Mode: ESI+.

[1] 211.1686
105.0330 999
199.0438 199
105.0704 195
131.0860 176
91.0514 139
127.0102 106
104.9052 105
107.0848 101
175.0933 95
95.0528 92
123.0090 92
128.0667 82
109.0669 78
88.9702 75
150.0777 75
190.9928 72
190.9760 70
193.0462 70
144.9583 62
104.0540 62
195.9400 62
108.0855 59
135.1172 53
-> Composition C13H23O2+; not identified further. Observed at 276 s.

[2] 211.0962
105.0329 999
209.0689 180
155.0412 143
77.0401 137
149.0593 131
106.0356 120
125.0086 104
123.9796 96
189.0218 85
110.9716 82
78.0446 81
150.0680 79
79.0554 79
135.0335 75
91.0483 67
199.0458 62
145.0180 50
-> Ion C11H15O4+, likely [M+H]+ of C11H14O4; structure open. A better scan would help confirm this. (p = 0.87). Observed at 256 s.
Annotated peaks: 105.0329: C7H5O+; 149.0593: C9H9O2+
Chance of each structure for C11H14O4 [M+H]+: 2-(2-Hydroxyethoxy)ethyl benzoate, O=C(OCCOCCO)c1ccccc1 (0.31); none of these (0.69)

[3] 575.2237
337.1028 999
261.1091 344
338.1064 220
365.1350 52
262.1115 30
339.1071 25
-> Ion formula probably C31H36NaO9+. (p = 0.60). Observed at 282 s.
Annotated peaks: 261.1091: C13H18NaO4+; 337.1028: C18H18NaO5+; 365.1350: C20H22NaO5+

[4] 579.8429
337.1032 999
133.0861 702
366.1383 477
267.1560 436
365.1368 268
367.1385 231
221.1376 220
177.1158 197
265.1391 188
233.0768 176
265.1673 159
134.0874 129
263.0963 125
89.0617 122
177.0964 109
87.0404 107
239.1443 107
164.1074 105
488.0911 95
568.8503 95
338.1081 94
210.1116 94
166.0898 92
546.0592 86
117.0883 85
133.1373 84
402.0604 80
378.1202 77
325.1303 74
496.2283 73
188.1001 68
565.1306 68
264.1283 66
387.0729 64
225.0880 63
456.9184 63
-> Fragments with one fitting formula: 164.1074 C10H14NO+, 133.0861 C6H13O3+. Formula: undetermined. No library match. Observed at 249 s.

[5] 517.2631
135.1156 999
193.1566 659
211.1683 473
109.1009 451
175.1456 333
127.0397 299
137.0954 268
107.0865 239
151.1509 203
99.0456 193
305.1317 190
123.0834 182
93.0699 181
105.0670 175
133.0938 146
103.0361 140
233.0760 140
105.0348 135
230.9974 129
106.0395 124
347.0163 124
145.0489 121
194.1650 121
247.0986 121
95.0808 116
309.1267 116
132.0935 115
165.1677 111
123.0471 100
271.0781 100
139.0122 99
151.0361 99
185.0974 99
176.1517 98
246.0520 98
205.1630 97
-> Ion formula probably C25H41O11+. Observed at 248 s.

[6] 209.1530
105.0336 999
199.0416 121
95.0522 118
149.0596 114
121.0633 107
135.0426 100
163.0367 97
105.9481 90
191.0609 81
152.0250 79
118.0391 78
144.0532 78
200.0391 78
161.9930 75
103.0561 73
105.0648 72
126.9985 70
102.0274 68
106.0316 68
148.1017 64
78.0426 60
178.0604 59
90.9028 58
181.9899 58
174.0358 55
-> Ion formula probably C13H21O2+. (p = 0.85). Observed at 258 s.
Annotated peaks: 105.0336: C7H5O+
Chance of each structure for C13H20O2 [M+H]+: (2-(1-Propoxyethoxy)ethyl)benzene, CCCOC(C)OCCc1ccccc1 (0.23); 1,2-dimethoxy-4-pentylbenzene, CCCCCc1ccc(OC)c(OC)c1 (0.03); none of these (0.74)

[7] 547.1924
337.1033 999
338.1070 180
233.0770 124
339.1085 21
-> Tentative formulas, best first: C23H35N2O11S+ (score 0.11, explains 100%). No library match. Observed at 245 s.

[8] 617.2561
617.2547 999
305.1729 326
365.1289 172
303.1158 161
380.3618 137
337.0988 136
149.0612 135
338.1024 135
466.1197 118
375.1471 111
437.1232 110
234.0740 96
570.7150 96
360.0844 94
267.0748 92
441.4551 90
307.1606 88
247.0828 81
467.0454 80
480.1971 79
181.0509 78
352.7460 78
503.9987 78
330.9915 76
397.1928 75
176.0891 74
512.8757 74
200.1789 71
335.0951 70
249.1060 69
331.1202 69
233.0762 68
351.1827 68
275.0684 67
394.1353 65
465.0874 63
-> Ion formula probably C30H42NaO12+. A better scan would help confirm this. Observed at 266 s.

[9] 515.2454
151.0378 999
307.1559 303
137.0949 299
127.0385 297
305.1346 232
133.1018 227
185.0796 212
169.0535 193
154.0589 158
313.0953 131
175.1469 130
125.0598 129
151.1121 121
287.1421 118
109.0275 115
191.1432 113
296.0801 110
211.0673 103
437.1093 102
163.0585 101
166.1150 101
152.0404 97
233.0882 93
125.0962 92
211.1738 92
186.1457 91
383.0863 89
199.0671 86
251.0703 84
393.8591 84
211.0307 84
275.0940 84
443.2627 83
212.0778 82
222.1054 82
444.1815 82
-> Fragments with one fitting formula: 151.1121 C10H15O+, 125.0962 C8H13O+, 125.0598 C7H9O2+. Formula: undetermined. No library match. Observed at 246 s.

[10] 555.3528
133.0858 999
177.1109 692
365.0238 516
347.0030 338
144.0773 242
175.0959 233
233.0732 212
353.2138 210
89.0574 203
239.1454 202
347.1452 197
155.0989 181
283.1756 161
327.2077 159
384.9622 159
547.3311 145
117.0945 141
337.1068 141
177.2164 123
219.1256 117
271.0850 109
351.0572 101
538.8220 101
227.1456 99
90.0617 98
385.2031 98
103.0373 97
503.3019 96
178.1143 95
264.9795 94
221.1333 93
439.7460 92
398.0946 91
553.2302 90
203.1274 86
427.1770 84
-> Ion formula probably C30H51O9+. A better scan would help confirm this. Some main peaks are unassigned, so the spectrum may be mixed. Observed at 246 s.

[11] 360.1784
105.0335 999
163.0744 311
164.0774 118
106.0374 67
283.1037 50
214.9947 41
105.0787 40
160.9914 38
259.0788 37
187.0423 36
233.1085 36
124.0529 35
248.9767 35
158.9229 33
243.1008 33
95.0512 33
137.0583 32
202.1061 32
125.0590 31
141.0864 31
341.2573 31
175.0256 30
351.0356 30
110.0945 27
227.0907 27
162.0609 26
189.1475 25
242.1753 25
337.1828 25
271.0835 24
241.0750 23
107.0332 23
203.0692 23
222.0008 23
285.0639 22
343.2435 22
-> Ion formula probably C20H26NO5+. (p = 0.80). Observed at 263 s.
Annotated peaks: 105.0335: C7H5O+; 163.0744: C10H11O2+

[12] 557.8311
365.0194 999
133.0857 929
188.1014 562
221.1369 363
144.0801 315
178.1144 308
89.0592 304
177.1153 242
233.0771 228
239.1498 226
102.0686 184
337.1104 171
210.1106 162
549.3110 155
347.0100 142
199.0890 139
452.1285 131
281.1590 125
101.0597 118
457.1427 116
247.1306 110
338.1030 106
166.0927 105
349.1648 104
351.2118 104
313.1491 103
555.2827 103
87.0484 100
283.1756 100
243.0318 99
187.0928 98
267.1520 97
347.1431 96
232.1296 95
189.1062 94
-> Fragments with one fitting formula: 144.0801 C10H10N+, 133.0857 C6H13O3+, 101.0597 C5H9O2+, 89.0592 C4H9O2+. Formula: undetermined. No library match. Observed at 246 s.

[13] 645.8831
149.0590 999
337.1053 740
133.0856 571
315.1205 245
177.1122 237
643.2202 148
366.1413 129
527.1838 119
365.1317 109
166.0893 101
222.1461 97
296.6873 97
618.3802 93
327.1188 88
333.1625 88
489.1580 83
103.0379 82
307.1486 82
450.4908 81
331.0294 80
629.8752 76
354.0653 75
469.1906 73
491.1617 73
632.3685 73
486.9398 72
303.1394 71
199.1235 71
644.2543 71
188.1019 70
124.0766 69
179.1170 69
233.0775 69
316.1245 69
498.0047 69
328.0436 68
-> Fragments with one fitting formula: 133.0856 C6H13O3+, 103.0379 C4H7O3+. Formula: undetermined. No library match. Observed at 254 s.

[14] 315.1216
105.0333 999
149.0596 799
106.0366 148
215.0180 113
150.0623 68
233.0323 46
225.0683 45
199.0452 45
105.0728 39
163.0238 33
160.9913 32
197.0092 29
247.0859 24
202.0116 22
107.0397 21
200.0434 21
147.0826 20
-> [M+H]+ of C18H18O5; probably Diethylene glycol dibenzoate, O=C(OCCOCCOC(=O)c1ccccc1)c1ccccc1 or a near isomer. A better scan would help confirm this. (p = 0.70). Observed at 246 s.
Annotated peaks: 105.0333: C7H5O+; 149.0596: C9H9O2+
Chance of each structure for C18H18O5 [M+H]+: Diethylene glycol dibenzoate, O=C(OCCOCCOC(=O)c1ccccc1)c1ccccc1 (0.38); 2-[2-(2-benzoyloxyethoxy)ethyl]benzoic acid, O=C(OCCOCCc1ccccc1C(=O)O)c1ccccc1 (0.07); none of these (0.55)

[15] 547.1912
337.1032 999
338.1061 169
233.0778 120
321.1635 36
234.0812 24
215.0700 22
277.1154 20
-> Tentative formulas, best first: C27H35N2O6S2+ (score 0.10, explains 91%). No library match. Observed at 280 s.

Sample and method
Source: Homo sapiens
MS platform: maXis
Study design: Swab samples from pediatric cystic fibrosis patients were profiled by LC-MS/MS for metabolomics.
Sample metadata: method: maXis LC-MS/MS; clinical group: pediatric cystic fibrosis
Dataset: Pediatric CF samples
Accession: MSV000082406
